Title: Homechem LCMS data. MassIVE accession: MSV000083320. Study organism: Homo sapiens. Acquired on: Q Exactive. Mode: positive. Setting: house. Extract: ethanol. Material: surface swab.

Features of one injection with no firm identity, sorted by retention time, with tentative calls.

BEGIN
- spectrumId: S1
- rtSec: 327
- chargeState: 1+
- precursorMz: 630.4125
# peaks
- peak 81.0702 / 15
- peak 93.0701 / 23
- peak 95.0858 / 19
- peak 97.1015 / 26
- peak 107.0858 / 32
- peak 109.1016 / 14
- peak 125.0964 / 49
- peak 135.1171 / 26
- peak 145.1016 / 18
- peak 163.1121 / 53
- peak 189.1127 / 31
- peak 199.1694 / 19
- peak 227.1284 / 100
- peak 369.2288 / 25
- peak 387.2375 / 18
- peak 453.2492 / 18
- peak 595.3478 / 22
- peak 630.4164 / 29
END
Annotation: Low-mass fragments fit 163.1121 C11H15O+, 145.1016 C11H13+, 135.1171 C10H15+, 125.0964 C8H13O+, 109.1016 C8H13+, 107.0858 C8H11+, 97.1015 C7H13+, 95.0858 C7H11+, 93.0701 C7H9+, 81.0702 C6H9+. Formula candidates: C35H56N3O7+ (92% of fragment height); C33H61NO8P+ (95% of fragment height). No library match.

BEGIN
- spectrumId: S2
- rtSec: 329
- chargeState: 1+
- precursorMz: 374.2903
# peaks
- peak 91.0545 / 35 (C7H7+)
- peak 93.0700 / 2
- peak 117.0701 / 3
- peak 119.0858 / 100 (C9H11+)
- peak 254.2484 / 24 (C16H32NO+)
- peak 256.2648 / 3
- peak 282.2799 / 21 (C18H36NO+ loss of C2H4O4)
END
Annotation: Best ion formula, uncertain: C20H40NO5+. A better scan would help confirm this. Estimated probability 0.66.

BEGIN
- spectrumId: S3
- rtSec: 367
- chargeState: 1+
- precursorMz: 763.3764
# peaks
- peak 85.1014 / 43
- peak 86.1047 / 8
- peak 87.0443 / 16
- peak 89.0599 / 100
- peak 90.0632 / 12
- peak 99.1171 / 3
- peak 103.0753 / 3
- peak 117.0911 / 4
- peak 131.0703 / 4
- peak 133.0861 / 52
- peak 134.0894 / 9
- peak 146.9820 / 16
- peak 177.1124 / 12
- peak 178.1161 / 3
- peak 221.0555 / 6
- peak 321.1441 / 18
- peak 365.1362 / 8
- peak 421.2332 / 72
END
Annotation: Low-mass fragments fit 133.0861 C6H13O3+, 89.0599 C4H9O2+, 87.0443 C4H7O2+, 85.1014 C6H13+. Formula: undetermined. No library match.

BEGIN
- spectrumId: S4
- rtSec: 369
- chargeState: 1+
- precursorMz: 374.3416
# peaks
- peak 91.0545 / 1
- peak 95.0857 / 1
- peak 105.0700 / 17 (C8H9+)
- peak 119.0857 / 4 (C9H11+)
- peak 133.0649 / 34 (C9H9O+)
- peak 163.0751 / 1
- peak 211.2058 / 2 (C14H27O+)
- peak 239.2372 / 1
- peak 240.2688 / 31 (C16H34N+)
- peak 374.3422 / 100 (C25H44NO+ (precursor))
END
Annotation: Ion C25H44NO+, likely [M]+ of C25H44NO; structure open. Estimated probability 0.80.
Possible structures for C25H44NO [M]+ (probability): CCCCCCCCCCCCCC[N+](C)(C)Cc1ccc(C(C)=O)cc1 (in silico): 20%; not listed: 80%

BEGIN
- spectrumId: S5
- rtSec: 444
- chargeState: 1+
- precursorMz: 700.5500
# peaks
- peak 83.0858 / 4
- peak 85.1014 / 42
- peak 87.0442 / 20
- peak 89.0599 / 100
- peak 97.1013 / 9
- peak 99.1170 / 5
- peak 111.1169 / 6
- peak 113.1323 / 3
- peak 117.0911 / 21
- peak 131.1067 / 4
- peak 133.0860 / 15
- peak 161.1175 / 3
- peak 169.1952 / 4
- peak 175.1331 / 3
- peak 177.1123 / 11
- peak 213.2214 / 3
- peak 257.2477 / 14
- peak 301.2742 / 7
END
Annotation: Low-mass fragments fit 133.0860 C6H13O3+, 117.0911 C6H13O2+, 111.1169 C8H15+, 99.1170 C7H15+, 97.1013 C7H13+, 89.0599 C4H9O2+, 87.0442 C4H7O2+, 85.1014 C6H13+. Formula: undetermined. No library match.

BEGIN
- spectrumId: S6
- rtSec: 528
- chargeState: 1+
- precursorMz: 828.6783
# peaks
- peak 83.0858 / 26 (C6H11+)
- peak 85.1015 / 100 (C6H13+)
- peak 87.0443 / 16 (C4H7O2+)
- peak 87.0806 / 8 (C5H11O+)
- peak 89.0599 / 71
- peak 97.1015 / 37 (C7H13+)
- peak 99.1171 / 11 (C7H15+)
- peak 111.1168 / 30 (C8H15+)
- peak 117.0910 / 31 (C6H13O2+)
- peak 125.1325 / 11 (C9H17+)
- peak 131.1063 / 6 (C7H15O2+)
- peak 133.0859 / 16
- peak 175.1337 / 13 (C9H19O3+)
- peak 197.2265 / 7 (C14H29+)
- peak 241.2522 / 13 (C16H33O+)
- peak 285.2780 / 8
- peak 329.3050 / 24 (C20H41O3+)
- peak 561.9827 / 6
END
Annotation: Ion C44H94NO12+, likely [M+NH4]+ of C44H90O12; structure open. Estimated probability 0.71.
